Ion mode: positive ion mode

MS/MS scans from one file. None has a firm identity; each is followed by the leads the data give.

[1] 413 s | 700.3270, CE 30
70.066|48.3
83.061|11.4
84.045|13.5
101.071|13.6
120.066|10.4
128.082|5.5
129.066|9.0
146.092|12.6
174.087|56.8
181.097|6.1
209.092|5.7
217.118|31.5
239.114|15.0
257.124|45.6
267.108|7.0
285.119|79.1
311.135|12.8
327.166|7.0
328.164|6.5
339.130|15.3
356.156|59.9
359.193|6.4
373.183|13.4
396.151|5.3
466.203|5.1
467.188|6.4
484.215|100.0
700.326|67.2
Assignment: By mass alone: 174.087 C6H12N3O3+, 146.092 C5H12N3O2+, 129.066 C5H9N2O2+, 128.082 C5H10N3O+, 120.066 C4H10NO3+, 101.071 C4H9N2O+, 84.045 C4H6NO+, 83.061 C4H7N2+.

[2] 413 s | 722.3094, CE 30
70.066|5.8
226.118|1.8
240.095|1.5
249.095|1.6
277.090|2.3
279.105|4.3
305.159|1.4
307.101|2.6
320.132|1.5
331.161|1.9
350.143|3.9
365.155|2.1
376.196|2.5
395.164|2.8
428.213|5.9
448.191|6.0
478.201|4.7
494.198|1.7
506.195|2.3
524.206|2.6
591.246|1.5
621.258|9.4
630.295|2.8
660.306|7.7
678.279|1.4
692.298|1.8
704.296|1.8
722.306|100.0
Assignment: Precursor loses CH2O to 692.298. By mass alone: 70.066 C4H8N+. Often a marker: 70.066 (proline immonium); isomers are possible.

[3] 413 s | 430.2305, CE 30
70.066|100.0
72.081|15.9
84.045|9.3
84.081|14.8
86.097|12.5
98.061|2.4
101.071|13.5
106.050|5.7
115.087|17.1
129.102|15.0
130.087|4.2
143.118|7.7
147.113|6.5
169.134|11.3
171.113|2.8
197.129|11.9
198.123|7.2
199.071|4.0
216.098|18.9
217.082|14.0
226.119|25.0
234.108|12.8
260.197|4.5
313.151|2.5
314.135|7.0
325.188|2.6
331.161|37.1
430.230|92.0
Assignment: By mass alone: 169.134 C9H17N2O+, 147.113 C6H15N2O2+, 143.118 C7H15N2O+, 129.102 C6H13N2O+, 115.087 C5H11N2O+, 106.050 C3H8NO3+, 101.071 C4H9N2O+, 84.045 C4H6NO+.

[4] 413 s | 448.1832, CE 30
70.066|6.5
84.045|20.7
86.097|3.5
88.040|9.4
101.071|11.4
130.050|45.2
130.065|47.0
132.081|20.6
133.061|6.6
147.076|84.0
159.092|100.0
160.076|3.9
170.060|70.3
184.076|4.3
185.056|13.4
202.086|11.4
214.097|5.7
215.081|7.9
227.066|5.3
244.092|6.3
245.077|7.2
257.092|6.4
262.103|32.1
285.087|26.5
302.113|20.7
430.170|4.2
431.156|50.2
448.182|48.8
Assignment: Likely NC(=O)CCC(NC(=O)C(CC(=O)O)NC(=O)C(N)Cc1c[nH]c2ccccc12)C(=O)O or a close isomer (C20H25N5O7, [M+H]+). Estimated probability 0.71.
Possible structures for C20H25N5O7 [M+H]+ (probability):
NC(=O)CCC(NC(=O)C(CC(=O)O)NC(=O)C(N)Cc1c[nH]c2ccccc12)C(=O)O, p=0.71
none of these, p=0.29
Fragment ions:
70.066 C4H8N+
84.045 C4H6NO+
88.040 C3H6NO2+
101.071 C4H9N2O+
130.050 C5H8NO3+
130.065 C9H8N+
132.081 C9H10N+
133.061 C4H9N2O3+
147.076 C5H11N2O3+
159.092 C10H11N2+
170.060 C11H8NO+
184.076 C12H10NO+
185.056 C7H9N2O4+
202.086 C12H12NO2+
214.097 C12H12N3O+
215.081 C12H11N2O2+
227.066 C9H11N2O5+
244.092 C9H14N3O5+
245.077 C9H13N2O6+
257.092 C14H13N2O3+
262.103 C9H16N3O6+
285.087 C15H13N2O4+
302.113 C15H16N3O4+
431.156 C20H23N4O7+ (loss of NH3)
448.182 C20H26N5O7+ precursor

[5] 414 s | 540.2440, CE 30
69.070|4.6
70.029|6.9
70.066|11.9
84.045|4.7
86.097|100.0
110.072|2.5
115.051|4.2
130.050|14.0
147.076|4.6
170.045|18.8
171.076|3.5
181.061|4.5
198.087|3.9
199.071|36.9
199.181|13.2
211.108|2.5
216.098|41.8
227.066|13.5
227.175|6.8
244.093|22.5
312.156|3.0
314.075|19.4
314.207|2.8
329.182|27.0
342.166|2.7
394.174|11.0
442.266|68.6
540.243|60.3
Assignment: C20H39N5O10P+; most likely C20H38N5O10P as [M+H]+. No structure assigned. Estimated probability 0.84.
Fragment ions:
69.070 C5H9+
70.029 C3H4NO+
70.066 C4H8N+
84.045 C4H6NO+
86.097 C5H12N+
115.051 C4H7N2O2+
130.050 C5H8NO3+
147.076 C5H11N2O3+
181.061 C8H9N2O3+
199.071 C8H11N2O4+
199.181 C11H23N2O+
216.098 C8H14N3O4+
227.066 C9H11N2O5+
227.175 C12H23N2O2+
244.093 C9H14N3O5+
314.075 C8H17N3O8P+
394.174 C15H29N3O7P+
442.266 C20H36N5O6+ (loss of H3PO4)
540.243 C20H39N5O10P+ precursor

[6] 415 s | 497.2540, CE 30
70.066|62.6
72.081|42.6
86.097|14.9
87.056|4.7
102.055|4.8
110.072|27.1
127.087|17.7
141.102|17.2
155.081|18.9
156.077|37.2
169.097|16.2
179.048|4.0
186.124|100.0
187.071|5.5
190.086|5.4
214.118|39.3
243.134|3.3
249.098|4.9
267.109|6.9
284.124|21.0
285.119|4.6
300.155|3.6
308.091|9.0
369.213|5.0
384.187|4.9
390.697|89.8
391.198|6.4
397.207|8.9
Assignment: By mass alone: 169.097 C8H13N2O2+, 156.077 C6H10N3O2+, 155.081 C7H11N2O2+, 141.102 C7H13N2O+, 127.087 C6H11N2O+, 110.072 C5H8N3+, 86.097 C5H12N+. Often a marker: 110.072 (histidine immonium); isomers are possible.

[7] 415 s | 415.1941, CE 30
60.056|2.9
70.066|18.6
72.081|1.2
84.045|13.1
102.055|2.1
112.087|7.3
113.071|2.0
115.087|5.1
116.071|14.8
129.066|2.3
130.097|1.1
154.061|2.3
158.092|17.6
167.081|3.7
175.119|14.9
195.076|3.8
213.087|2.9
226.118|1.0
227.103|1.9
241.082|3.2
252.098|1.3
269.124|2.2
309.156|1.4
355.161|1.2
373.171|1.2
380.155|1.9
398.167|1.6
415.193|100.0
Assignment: Tentatively NC(N)=NCCCC(NC(=O)C(CCC(=O)O)NC(=O)C1CCC(=O)N1)C(=O)O or a related isomer (C16H26N6O7, [M+H]+). Likely class: Polypeptides. Estimated probability 0.62.
Possible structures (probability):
NC(N)=NCCCC(NC(=O)C(CCC(=O)O)NC(=O)C1CCC(=O)N1)C(=O)O as [M+H]+, p=0.62
glutamylglutamylarginine, NC(N)=NCCCC(NC(=O)C(CCC(=O)O)NC(=O)C(N)CCC(=O)O)C(=O)O as [M+H-H2O]+, p=0.10
none of these, p=0.28
Fragment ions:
70.066 C4H8N+
72.081 C4H10N+
84.045 C4H6NO+
102.055 C4H8NO2+
112.087 C5H10N3+
113.071 C5H9N2O+
115.087 C5H11N2O+
116.071 C5H10NO2+
129.066 C5H9N2O2+
130.097 C5H12N3O+
154.061 C6H8N3O2+
158.092 C6H12N3O2+
167.081 C8H11N2O2+
175.119 C6H15N4O2+
195.076 C9H11N2O3+
213.087 C9H13N2O4+
226.118 C10H16N3O3+
227.103 C10H15N2O4+
241.082 C10H13N2O5+
252.098 C11H14N3O4+
269.124 C11H17N4O4+
309.156 C14H21N4O4+
355.161 C15H23N4O6+ (loss of CH4N2O)
373.171 C15H25N4O7+ (loss of CH2N2)
398.167 C16H24N5O7+ (loss of NH3)
415.193 C16H27N6O7+ precursor

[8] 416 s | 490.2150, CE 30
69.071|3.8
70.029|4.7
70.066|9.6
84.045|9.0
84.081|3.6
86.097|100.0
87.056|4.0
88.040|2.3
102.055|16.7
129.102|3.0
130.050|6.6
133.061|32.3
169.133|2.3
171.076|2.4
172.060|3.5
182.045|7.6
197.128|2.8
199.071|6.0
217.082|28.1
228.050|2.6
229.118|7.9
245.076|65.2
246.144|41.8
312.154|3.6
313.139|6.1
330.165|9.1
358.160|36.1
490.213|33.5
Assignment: Reads as magnesium adduct ion (MgC18H34N4O10+). Estimated probability 0.54.
